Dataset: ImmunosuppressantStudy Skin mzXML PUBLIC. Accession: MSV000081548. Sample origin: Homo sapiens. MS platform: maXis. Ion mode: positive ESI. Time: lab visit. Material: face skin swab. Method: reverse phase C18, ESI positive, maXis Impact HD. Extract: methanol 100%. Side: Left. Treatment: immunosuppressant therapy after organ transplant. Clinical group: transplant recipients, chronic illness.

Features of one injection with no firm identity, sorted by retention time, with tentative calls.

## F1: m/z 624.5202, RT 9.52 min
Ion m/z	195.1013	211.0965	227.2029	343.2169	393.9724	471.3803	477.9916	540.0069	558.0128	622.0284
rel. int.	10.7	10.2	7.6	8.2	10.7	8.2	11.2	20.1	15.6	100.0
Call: Tentative composition C37H70NO6+. This scan alone may not settle the call. Some main peaks are unassigned, so the spectrum may be mixed.

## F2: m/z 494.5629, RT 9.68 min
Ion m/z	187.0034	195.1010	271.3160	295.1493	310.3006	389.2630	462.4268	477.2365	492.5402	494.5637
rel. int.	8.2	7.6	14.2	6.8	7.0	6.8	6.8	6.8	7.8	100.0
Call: Tentative composition C34H72N+. This scan alone may not settle the call.

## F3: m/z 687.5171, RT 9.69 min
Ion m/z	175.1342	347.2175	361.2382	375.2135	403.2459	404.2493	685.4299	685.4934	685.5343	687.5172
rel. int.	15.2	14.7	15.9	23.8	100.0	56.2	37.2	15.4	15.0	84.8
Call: Tentative composition C42H71O7+. This scan alone may not settle the call.

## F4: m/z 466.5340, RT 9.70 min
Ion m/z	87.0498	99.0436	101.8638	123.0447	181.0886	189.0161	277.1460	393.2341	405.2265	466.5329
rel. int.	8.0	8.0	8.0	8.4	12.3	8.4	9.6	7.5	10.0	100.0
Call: Tentative composition C32H68N+.

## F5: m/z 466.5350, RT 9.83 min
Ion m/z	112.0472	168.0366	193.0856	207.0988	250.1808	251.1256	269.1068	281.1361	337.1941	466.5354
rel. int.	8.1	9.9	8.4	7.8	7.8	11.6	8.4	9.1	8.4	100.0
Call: Tentative composition C32H68N+. This scan alone may not settle the call.

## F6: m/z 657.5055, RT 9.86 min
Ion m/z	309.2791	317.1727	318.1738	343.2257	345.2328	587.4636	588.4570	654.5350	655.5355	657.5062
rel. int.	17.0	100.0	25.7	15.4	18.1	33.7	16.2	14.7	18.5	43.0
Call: Tentative composition C36H74KO7+. This ion alone may not settle the call.
